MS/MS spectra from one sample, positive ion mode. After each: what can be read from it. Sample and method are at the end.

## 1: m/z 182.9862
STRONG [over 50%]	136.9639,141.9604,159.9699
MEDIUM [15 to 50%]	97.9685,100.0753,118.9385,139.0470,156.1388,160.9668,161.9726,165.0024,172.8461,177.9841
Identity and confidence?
Reads as inorganic or metal-containing ion. This scan alone may not settle the call. Confidence 0.77. RT 2.4 min.

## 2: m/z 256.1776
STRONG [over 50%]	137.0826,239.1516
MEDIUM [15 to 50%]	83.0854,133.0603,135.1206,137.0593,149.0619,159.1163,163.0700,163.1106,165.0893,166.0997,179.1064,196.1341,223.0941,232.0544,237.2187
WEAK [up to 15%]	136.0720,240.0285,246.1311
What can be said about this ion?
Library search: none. No formula scored well. Precursor loses NH3 to 239.1516. Low-mass fragments fit 83.0854 C6H11+. RT 2.5 min.

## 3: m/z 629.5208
STRONG [over 50%]	212.2013 [C13H26NO+],629.5219 [C34H69N4O6+ precursor]
MEDIUM [15 to 50%]	213.2027,315.2641 [C17H35N2O3+],337.2443 [C14H33N4O5+]
WEAK [up to 15%]	167.0672 [C4H11N2O5+],181.0486 [C9H9O4+],187.0382 [C11H7O3+],194.0878,208.0676,208.1765,209.0868 [C5H13N4O5+],212.7823,234.1862 [C15H24NO+],248.9807,267.1591,276.9741,279.2410,295.1324 [C19H19O3+],302.1646,316.2651,363.1774,399.2166,403.1386,409.1761,425.0992,436.7527,467.1986,469.1988,501.1995,545.4332,597.2076,612.3920,627.2292,627.2691,627.9165
What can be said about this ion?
Tentatively 2-[3-(decanoylamino)propyl-dimethylazaniumyl]acetate, CCCCCCCCCC(=O)NCCC[N+](C)(C)CC(=O)[O-] (C17H34N2O3, [2M+H]+). Another ion of the same compound would help confirm this. Confidence 0.54. RT 4.1 min.

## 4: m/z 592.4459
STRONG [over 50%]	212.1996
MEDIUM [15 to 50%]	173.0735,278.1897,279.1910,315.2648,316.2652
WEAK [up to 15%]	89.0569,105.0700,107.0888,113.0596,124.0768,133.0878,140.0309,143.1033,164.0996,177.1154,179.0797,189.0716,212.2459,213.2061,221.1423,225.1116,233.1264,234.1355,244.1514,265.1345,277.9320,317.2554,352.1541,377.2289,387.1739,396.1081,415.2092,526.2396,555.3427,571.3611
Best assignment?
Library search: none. No formula scored well. Low-mass fragments fit 124.0768 C7H10NO+, 105.0700 C8H9+. RT 4.2 min.

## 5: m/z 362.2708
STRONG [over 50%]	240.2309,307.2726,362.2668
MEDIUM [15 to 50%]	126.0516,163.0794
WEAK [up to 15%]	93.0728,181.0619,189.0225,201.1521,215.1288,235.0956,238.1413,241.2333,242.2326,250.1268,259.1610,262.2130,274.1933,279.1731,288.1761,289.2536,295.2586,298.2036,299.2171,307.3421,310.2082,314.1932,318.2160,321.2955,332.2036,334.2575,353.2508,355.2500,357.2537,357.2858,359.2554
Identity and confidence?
Ion formula probably C22H36NO3+. This scan alone may not settle the call. RT 4.8 min.

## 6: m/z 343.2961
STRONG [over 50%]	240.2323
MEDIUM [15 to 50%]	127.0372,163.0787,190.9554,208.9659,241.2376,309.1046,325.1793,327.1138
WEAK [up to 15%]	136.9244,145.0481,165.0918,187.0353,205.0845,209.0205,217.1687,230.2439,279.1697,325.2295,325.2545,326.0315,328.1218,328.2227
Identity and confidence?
Ion formula probably C19H39N2O3+. Some main peaks are unassigned, so the spectrum may be mixed. RT 5.3 min.

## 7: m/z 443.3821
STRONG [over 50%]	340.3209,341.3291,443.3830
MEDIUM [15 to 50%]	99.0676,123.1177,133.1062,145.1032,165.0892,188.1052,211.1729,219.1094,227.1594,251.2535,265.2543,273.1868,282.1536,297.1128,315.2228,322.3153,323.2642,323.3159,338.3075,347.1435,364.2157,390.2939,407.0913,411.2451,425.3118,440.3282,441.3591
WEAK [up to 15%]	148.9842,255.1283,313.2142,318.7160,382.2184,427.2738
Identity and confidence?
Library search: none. Candidate ion formulas, none certain: C25H51N2O4+ (46% of fragment height). Low-mass fragments fit 123.1177 C9H15+. RT 5.3 min.

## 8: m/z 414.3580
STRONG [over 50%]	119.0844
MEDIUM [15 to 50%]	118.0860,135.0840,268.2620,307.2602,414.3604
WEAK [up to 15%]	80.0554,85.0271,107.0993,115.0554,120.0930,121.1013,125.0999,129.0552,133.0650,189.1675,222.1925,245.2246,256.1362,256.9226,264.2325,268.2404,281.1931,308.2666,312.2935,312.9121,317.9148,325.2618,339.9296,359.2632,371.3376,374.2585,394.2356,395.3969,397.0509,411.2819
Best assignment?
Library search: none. Candidate ion formulas, none certain: C24H48NO4+ (41% of fragment height). Low-mass fragments fit 121.1013 C9H13+, 118.0860 C5H12NO2+. RT 5.3 min.

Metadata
Species: Homo sapiens
Instrument: maXis
Study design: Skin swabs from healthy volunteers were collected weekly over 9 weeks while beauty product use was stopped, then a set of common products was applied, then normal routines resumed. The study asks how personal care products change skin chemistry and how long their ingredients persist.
Treatment: personal products resumed
Time: week 9
Material: skin swab, Arm
Method: C18 positive ESI, maXis Q-TOF
Clinical group: healthy
Project: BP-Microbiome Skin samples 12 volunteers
